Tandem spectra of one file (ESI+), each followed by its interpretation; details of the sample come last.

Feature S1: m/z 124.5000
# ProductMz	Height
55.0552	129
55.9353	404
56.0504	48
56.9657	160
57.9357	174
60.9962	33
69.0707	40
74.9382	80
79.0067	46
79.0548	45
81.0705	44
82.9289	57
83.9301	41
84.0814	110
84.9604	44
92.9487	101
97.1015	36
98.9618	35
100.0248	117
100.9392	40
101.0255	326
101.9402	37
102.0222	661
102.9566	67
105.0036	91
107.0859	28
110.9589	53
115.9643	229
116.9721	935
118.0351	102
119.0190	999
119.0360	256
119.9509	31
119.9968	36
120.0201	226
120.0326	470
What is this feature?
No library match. No confident formula. RT = 1.6 min

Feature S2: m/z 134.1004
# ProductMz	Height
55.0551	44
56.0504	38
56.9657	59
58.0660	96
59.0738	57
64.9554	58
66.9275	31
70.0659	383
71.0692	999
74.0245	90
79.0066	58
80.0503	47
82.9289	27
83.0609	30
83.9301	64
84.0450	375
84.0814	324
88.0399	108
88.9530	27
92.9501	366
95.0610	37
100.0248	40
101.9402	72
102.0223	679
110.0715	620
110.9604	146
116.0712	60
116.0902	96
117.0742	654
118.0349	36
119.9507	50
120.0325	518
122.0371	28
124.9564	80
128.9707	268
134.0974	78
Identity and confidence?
Composition C5H13N2O2+; not identified further. What was isolated is the M+1 isotope of that ion. RT = 1.6 min

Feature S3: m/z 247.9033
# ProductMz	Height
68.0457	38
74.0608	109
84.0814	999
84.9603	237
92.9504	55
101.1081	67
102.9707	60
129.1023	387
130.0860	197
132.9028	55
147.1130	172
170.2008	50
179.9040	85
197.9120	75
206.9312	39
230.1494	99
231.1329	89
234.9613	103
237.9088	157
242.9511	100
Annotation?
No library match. No confident formula. RT = 1.6 min

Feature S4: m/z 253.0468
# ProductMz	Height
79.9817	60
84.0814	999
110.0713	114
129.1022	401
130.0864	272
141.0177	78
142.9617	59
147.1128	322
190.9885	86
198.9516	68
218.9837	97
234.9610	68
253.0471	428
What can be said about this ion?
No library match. No confident formula. Small ions: 110.0713 C5H8N3+. RT = 1.6 min

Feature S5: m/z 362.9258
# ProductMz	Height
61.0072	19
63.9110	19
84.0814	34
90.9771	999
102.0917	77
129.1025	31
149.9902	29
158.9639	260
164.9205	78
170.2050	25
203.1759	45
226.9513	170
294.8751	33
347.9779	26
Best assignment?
Probably not a sample metabolite as such: salt cluster ion, C5H5O10Na6+. (p = 0.94). RT = 1.7 min

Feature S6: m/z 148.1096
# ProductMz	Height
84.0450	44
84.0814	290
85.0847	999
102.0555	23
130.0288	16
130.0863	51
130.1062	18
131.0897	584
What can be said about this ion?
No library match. No confident formula. Small ions: 84.0814 C5H10N+. RT = 1.7 min

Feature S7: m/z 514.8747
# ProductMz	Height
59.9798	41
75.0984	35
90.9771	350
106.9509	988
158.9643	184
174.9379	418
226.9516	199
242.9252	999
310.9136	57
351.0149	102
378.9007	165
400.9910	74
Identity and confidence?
Reads as inorganic or metal-containing ion. (p = 0.80). RT = 1.7 min

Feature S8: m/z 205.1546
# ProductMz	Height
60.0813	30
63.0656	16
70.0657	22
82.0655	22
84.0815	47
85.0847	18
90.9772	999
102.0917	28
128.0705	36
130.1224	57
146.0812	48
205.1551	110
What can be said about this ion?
Tentative composition C9H21N2O3+. The call may need more than this one scan. Much of the strong signal is not assigned to this ion. RT = 1.7 min

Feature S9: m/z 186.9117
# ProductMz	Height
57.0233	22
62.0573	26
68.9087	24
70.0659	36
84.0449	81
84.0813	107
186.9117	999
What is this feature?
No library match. No confident formula. RT = 1.7 min

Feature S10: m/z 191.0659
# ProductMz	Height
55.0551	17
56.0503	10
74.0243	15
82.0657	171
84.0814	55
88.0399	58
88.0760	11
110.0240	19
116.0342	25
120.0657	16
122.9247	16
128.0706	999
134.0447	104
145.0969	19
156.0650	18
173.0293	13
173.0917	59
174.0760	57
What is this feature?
Ion C6H11N2O5+, likely [M+H]+ of C6H10N2O5; structure open. RT = 1.7 min

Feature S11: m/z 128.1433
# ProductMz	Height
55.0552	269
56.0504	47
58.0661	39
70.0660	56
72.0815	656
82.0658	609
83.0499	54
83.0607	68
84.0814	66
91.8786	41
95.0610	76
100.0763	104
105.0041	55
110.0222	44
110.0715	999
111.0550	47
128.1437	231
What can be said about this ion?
Ion C8H18N+, likely [M+H]+ of C8H17N; structure open. RT = 1.7 min

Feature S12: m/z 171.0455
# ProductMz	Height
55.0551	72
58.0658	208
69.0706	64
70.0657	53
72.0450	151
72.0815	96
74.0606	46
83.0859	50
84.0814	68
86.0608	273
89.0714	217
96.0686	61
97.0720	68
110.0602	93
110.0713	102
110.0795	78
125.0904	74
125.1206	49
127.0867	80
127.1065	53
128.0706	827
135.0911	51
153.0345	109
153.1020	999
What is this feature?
Tentative composition C5H9NNaO4+. What was isolated is the M+1 isotope of that ion. RT = 1.7 min

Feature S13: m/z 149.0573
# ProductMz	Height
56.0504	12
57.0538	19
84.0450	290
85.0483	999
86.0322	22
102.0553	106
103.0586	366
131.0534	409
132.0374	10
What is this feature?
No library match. No confident formula. Small ions: 102.0553 C4H8NO2+, 84.0450 C4H6NO+. RT = 1.8 min

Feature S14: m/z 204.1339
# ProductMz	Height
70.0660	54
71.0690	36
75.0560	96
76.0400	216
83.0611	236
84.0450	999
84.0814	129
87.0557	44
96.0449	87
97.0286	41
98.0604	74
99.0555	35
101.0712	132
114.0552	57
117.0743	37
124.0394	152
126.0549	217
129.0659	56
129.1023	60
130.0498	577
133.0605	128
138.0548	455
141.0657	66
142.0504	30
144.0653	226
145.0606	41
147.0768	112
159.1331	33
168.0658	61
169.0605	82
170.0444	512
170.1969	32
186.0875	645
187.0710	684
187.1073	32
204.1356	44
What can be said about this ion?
Ion C8H18N3O3+, likely [M+H]+ of C8H17N3O3; structure open. (p = 0.75). RT = 1.8 min.
Peaks:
m/z 70.0660 C4H8N+
m/z 75.0560 C2H7N2O+
m/z 76.0400 C2H6NO2+
m/z 83.0611 C4H7N2+
m/z 84.0450 C4H6NO+
m/z 84.0814 C5H10N+
m/z 87.0557 C3H7N2O+
m/z 96.0449 C5H6NO+
m/z 97.0286 C5H5O2+
m/z 98.0604 C5H8NO+
m/z 101.0712 C4H9N2O+
m/z 114.0552 C5H8NO2+ loss of C3H10N2O
m/z 126.0549 C6H8NO2+ loss of C2H10N2O
m/z 129.0659 C5H9N2O2+ loss of C3H9NO
m/z 129.1023 C6H13N2O+ loss of C2H5NO2
m/z 130.0498 C5H8NO3+ loss of C3H10N2
m/z 133.0605 C4H9N2O3+ loss of C4H9N
m/z 141.0657 C6H9N2O2+ loss of C2H9NO
m/z 144.0653 C6H10NO3+ loss of C2H8N2
m/z 145.0606 C5H9N2O3+ loss of C3H9N
m/z 147.0768 C5H11N2O3+ loss of C3H7N
m/z 204.1356 precursor

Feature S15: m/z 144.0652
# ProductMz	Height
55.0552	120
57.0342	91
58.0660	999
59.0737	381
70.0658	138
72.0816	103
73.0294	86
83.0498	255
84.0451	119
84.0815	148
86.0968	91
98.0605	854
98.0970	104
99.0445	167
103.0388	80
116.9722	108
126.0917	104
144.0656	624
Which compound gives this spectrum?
Tentative composition C6H10NO3+. (p = 0.79). RT = 1.8 min.
Peaks:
m/z 55.0552 C4H7+ loss of C2H3NO3
m/z 57.0342 C3H5O+ loss of C3H5NO2
m/z 58.0660 C3H8N+ loss of C3H2O3
m/z 70.0658 C4H8N+ loss of C2H2O3
m/z 72.0816 C4H10N+ loss of C2O3
m/z 73.0294 C3H5O2+ loss of C3H5NO
m/z 83.0498 C5H7O+ loss of CH3NO2
m/z 84.0451 C4H6NO+ loss of C2H4O2
m/z 98.0605 C5H8NO+ loss of CH2O2
m/z 99.0445 C5H7O2+ loss of CH3NO
m/z 103.0388 C4H7O3+ loss of C2H3N
m/z 144.0656 precursor

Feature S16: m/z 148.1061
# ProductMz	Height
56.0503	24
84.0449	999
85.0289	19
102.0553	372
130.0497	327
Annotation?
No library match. No confident formula. RT = 1.8 min

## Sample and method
Mass spectrometer: Q Exactive
Material: sewage sludge
Method: iterative inclusion list acquisition
Study: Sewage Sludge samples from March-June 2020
